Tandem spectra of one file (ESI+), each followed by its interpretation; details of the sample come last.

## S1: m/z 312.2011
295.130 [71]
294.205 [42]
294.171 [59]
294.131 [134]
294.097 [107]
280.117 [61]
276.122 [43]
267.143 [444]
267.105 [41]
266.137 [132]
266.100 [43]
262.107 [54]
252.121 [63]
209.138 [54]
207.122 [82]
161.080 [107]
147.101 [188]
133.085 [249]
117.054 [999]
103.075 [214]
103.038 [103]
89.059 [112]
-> Ion C13H30NO7+, likely [M+NH4]+ of C13H26O7; structure open. RT 182 s.
Peak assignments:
- m/z 89.059 C4H9O2+
- m/z 103.038 C4H7O3+
- m/z 103.075 C5H11O2+
- m/z 117.054 C5H9O3+
- m/z 133.085 C6H13O3+
- m/z 147.101 C7H15O3+
- m/z 161.080 C7H13O4+
- m/z 207.122 C9H19O5+
- m/z 209.138 C9H21O5+
- m/z 267.143 C11H23O7+ (C2H7N lost)
Structure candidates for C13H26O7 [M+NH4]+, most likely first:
- CCOCCOCCOCCOCCOCC(=O)OC (8%)
- CCOC(=O)CCOCCOCCOCCOCCO (7%)
- something else (85%)

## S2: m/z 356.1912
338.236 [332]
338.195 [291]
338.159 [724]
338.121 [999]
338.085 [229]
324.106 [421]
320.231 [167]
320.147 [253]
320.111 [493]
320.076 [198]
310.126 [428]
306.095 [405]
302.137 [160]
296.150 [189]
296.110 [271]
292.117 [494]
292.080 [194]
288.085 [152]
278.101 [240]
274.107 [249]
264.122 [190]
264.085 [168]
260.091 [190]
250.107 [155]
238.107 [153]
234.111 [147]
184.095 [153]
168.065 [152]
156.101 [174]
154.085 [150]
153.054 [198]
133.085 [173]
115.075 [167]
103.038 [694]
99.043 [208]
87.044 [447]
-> Best ion formula, uncertain: C14H30NO9+. This scan alone may not settle the call. RT 164 s.

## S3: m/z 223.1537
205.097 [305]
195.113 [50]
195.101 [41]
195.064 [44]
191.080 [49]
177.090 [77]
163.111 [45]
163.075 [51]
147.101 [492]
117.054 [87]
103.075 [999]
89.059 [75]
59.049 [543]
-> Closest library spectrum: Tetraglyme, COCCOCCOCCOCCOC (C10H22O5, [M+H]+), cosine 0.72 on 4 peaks; too weak to name it. Formula candidates: C10H23O5+, score 0.89. If right, neutral C10H22O5, [M+H]+. If C10H23O5+: fragments: 147.101 C7H15O3+, 117.054 C5H9O3+, 103.075 C5H11O2+, 89.059 C4H9O2+, 59.049 C3H7O+. RT 190 s.

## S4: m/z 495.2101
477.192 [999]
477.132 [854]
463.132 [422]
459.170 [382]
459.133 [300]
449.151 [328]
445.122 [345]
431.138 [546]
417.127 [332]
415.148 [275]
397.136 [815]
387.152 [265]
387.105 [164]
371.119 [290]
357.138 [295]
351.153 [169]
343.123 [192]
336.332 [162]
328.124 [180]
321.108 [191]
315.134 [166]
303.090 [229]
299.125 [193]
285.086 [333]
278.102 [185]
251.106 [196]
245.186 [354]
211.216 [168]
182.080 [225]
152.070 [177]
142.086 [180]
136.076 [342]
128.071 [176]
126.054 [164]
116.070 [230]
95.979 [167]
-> By mass alone: 152.070 C8H10NO2+, 142.086 C7H12NO2+, 136.076 C8H10NO+, 116.070 C5H10NO2+. Commonly read as 136.076 (tyrosine immonium), though other structures fit. RT 190 s.

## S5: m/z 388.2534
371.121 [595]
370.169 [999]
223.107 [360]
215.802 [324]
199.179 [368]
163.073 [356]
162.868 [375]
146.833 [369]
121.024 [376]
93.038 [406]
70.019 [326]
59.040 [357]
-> Best ion formula, uncertain: C16H38NO9+. This scan alone may not settle the call. RT 170 s.

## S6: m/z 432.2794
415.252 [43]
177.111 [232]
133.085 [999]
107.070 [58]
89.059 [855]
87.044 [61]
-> Likely Nonaethylene glycol, OCCOCCOCCOCCOCCOCCOCCOCCOCCO (C18H38O10, [M+NH4]+). RT 186 s.
Peak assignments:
- m/z 87.044 C4H7O2+
- m/z 89.059 C4H9O2+
- m/z 107.070 C4H11O3+
- m/z 133.085 C6H13O3+
- m/z 177.111 C8H17O4+
- m/z 415.252 C18H39O10+ (NH3 lost)
Structure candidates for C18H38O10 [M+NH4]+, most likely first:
- Nonaethylene glycol, OCCOCCOCCOCCOCCOCCOCCOCCOCCO (88%)
- something else (12%)

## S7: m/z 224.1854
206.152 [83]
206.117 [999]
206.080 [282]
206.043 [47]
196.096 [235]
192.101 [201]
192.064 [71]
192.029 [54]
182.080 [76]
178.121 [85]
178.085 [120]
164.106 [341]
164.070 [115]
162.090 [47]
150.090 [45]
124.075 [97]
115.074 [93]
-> Unknown. RT 166 s.

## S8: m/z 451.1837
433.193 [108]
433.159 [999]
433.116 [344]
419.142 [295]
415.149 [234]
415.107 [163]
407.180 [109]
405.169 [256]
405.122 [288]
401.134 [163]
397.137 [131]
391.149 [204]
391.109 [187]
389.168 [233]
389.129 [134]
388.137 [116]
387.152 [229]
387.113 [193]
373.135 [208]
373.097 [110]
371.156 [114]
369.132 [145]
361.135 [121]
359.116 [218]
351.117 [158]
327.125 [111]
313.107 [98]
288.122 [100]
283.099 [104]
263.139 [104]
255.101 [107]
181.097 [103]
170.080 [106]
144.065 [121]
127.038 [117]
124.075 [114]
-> Neutral losses: C6H6 to 373.135. By mass alone: 170.080 C8H12NO3+, 144.065 C6H10NO3+, 127.038 C6H7O3+, 124.075 C7H10NO+. RT 174 s.

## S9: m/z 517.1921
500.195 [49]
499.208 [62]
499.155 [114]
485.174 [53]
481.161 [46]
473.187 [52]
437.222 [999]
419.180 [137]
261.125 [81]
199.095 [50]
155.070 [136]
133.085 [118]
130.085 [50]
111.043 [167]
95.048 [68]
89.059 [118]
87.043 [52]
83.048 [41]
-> By mass alone: 155.070 C8H11O3+, 133.085 C6H13O3+, 130.085 C6H12NO2+, 111.043 C6H7O2+, 89.059 C4H9O2+, 87.043 C4H7O2+. RT 189 s.

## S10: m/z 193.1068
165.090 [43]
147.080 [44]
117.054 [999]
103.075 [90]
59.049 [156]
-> Formula candidates: C8H17O5+, score 0.74. If right, neutral C8H16O5, [M+H]+. If C8H17O5+: fragment formulas: 117.054 C5H9O3+, 103.075 C5H11O2+, 59.049 C3H7O+. RT 183 s.

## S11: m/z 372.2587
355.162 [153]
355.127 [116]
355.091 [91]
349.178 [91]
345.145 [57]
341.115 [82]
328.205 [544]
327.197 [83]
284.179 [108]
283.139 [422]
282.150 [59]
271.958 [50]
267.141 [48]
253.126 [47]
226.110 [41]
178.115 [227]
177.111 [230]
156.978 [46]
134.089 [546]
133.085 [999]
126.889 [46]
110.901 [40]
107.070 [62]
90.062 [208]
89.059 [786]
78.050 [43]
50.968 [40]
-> [M+NH4]+ of C16H34O8; best candidate, uncertain: CCOCCOCCOCCOCCOCCOCCOCCO. Some main peaks are unassigned, so the spectrum may be mixed. RT 177 s.

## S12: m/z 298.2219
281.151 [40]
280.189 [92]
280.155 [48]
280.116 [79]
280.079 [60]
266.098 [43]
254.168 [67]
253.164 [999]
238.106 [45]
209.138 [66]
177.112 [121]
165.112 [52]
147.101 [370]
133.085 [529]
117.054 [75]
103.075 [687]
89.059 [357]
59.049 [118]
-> Best ion formula, uncertain: C13H32NO6+. RT 179 s.
Peak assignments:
- m/z 59.049 C3H7O+
- m/z 89.059 C4H9O2+
- m/z 103.075 C5H11O2+
- m/z 117.054 C5H9O3+
- m/z 133.085 C6H13O3+
- m/z 147.101 C7H15O3+
- m/z 165.112 C7H17O4+
- m/z 209.138 C9H21O5+ (C4H11NO lost)
- m/z 253.164 C11H25O6+ (C2H7N lost)

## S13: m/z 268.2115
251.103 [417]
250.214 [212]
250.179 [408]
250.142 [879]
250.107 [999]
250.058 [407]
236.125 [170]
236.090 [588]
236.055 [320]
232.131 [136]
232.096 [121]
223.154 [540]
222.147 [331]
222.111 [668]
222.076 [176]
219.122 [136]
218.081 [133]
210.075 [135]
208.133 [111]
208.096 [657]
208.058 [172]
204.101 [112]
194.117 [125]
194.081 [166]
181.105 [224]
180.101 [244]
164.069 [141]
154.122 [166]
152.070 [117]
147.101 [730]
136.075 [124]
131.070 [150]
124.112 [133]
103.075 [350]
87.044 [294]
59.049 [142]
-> Best ion formula, uncertain: C12H30NO5+. This scan alone may not settle the call. RT 190 s.

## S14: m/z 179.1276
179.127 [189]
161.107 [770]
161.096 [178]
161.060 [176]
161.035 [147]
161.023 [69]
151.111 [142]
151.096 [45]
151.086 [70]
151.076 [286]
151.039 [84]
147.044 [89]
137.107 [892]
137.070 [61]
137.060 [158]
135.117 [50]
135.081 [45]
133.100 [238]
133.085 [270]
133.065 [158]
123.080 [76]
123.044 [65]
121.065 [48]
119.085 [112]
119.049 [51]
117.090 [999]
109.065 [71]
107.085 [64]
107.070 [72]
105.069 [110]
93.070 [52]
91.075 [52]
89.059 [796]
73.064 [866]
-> Tentatively 2-[2-(2-Ethoxyethoxy)ethoxy]ethanol, CCOCCOCCOCCO or a related isomer (C8H18O4, [M+H]+). RT 165 s.

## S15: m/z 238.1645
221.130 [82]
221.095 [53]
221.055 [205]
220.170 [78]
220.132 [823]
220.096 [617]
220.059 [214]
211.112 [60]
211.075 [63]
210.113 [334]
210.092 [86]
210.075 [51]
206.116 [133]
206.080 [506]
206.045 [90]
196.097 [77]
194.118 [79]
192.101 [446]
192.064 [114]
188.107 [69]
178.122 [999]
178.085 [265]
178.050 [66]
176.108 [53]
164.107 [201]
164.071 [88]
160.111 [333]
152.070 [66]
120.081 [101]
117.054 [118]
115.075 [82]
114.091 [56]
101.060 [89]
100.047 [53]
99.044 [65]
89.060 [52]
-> By mass alone: 89.060 C4H9O2+. RT 183 s.

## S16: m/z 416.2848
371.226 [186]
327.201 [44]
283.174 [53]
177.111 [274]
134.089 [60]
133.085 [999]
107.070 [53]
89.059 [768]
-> Ion C18H42NO9+, likely [M+NH4]+ of C18H38O9; structure open. RT 173 s.
Peak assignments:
- m/z 89.059 C4H9O2+
- m/z 107.070 C4H11O3+
- m/z 133.085 C6H13O3+
- m/z 177.111 C8H17O4+
- m/z 283.174 C12H27O7+
- m/z 327.201 C14H31O8+ (C4H11NO lost)
- m/z 371.226 C16H35O9+ (C2H7N lost)
Structure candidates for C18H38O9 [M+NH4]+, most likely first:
- 3,6,9,12,15,18,21,24-octaoxahexacosan-1-ol, CCOCCOCCOCCOCCOCCOCCOCCOCCO (41%)
- something else (59%)

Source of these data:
Source given for the study: environmental samples
Mass spectrometer: LTQ Orbitrap Elite
Preparation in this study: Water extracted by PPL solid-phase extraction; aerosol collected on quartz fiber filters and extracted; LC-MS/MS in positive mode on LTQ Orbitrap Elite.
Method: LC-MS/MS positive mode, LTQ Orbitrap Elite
Latitude and longitude as deposited: 32.54 N, 117.13 W
Setting: surf zone
Site: Border Field
Material: seawater or river water
Extract: PPL solid-phase extraction
Dataset: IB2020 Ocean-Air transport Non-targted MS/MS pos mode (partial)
